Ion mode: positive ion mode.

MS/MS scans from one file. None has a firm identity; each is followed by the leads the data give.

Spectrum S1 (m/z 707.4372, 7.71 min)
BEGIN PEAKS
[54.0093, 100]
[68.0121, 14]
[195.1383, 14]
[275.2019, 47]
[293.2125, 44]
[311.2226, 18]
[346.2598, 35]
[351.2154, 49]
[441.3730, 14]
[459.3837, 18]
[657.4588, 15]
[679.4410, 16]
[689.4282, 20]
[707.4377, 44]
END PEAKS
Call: Mass differences fit H2O to 689.4282, CO to 679.4410.

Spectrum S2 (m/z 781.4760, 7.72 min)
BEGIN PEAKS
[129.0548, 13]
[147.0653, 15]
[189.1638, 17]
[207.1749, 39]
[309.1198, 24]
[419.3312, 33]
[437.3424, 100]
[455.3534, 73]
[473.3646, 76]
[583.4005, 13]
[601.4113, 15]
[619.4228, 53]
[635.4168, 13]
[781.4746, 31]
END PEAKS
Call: [M+H]+ of C42H68O13; probably Saikosaponin A, CC1OC(OC2CCC3(C)C(CCC4(C)C3C=CC35OCC6(CCC(C)(C)CC63)C(O)CC45C)C2(C)CO)C(O)C(OC2OC(CO)C(O)C(O)C2O)C1O or a near isomer. Likely class: Prenol lipids. Confidence 0.83.
Assigned peaks: 781.4746 = C42H69O13+ (precursor) | 635.4168 = C36H59O9+ | 619.4228 = C36H59O8+ | 601.4113 = C36H57O7+ | 583.4005 = C36H55O6+ | 473.3646 = C30H49O4+ | 455.3534 = C30H47O3+ | 437.3424 = C30H45O2+ | 419.3312 = C30H43O+ | 309.1198 = C12H21O9+ | 207.1749 = C14H23O+ | 189.1638 = C14H21+ | 147.0653 = C6H11O4+ | 129.0548 = C6H9O3+
Ranked candidates for C42H68O13 [M+H]+: CC1OC(OC2C(CO)OC(OC3CCC4(C)C(CCC5(C)C4C=CC46OCC7(CCC(C)(C)CC74)C(O)CC56C)C3(C)CO)C(O)C2O)C(O)C(O)C1O 24% | CC1OC(OC2C(OC3CCC4(C)C(CCC5(C)C4C=CC46OCC7(CCC(C)(C)CC74)C(O)CC56C)C3(C)CO)OC(CO)C(O)C2O)C(O)C(O)C1O 16% | CC1OC(OC2C(O)C(CO)OC(OC3CCC4(C)C5=CC=C6C7CC(C)(C)CCC7(CO)C(O)CC6(C)C5(C)CCC4C3(C)CO)C2O)C(O)C(O)C1O 8% | Saikosaponin A, CC1OC(OC2CCC3(C)C(CCC4(C)C3C=CC35OCC6(CCC(C)(C)CC63)C(O)CC45C)C2(C)CO)C(O)C(OC2OC(CO)C(O)C(O)C2O)C1O 7% | Saikosaponin b2, CC1OC(OC2CCC3(C)C(CCC4(C)C3C=CC3=C5CC(C)(C)CCC5(CO)C(O)CC34C)C2(C)CO)C(O)C(OC2OC(CO)C(O)C(O)C2O)C1O 4% | something else 41%

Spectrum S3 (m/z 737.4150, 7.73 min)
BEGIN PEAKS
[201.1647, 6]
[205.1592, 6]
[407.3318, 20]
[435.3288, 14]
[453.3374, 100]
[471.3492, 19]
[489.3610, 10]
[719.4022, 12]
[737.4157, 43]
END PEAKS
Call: Ion C39H61O13+, likely [M+H]+ of C39H60O13; structure open. Confidence 0.84.
Assigned peaks: 737.4157 = C39H61O13+ (precursor) | 719.4022 = C39H59O12+ | 471.3492 = C30H47O4+ | 453.3374 = C30H45O3+ | 435.3288 = C30H43O2+ | 407.3318 = C29H43O+ | 205.1592 = C14H21O+ | 201.1647 = C15H21+

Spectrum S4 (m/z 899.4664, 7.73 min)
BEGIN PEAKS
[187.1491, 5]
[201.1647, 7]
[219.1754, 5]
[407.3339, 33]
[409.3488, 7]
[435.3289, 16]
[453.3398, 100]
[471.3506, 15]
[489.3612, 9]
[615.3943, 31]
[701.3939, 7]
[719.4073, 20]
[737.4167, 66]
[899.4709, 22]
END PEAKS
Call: Ion formula probably C45H71O18+.

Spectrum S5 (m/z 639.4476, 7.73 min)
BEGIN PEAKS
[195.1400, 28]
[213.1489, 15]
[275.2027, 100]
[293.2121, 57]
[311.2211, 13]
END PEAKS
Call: Composition C36H63O9+; not identified further. This ion alone may not settle the call.

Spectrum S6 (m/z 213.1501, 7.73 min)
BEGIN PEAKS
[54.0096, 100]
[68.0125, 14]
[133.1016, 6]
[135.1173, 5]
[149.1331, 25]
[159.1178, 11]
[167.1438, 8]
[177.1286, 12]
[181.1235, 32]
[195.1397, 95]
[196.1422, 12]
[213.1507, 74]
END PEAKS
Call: Mass differences fit H2O to 195.1397, CH4O to 181.1235, 2 H2O to 177.1286, CH2O2 + H2O to 149.1331. Small ions: 167.1438 C11H19O+, 149.1331 C11H17+, 135.1173 C10H15+.

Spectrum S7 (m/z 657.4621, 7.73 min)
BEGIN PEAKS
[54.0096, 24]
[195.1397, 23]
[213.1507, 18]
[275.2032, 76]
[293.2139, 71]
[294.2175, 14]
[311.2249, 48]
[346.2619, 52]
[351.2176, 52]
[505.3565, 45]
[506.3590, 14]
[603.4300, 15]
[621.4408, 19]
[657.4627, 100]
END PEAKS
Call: Mass differences fit 2 H2O to 621.4408, 3 H2O to 603.4300.

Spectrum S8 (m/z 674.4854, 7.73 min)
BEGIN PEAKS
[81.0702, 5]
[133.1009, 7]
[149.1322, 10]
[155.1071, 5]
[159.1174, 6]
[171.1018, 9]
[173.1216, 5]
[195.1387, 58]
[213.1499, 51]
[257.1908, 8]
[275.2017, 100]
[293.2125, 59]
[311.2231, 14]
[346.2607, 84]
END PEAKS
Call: Ion formula probably C36H68NO10+. Confidence 0.71.
Assigned peaks: 346.2607 = C18H36NO5+ | 311.2231 = C18H31O4+ | 293.2125 = C18H29O3+ | 275.2017 = C18H27O2+ | 257.1908 = C18H25O+ | 213.1499 = C12H21O3+ | 195.1387 = C12H19O2+ | 171.1018 = C9H15O3+ | 159.1174 = C12H15+ | 155.1071 = C9H15O2+ | 149.1322 = C11H17+ | 133.1009 = C10H13+ | 81.0702 = C6H9+
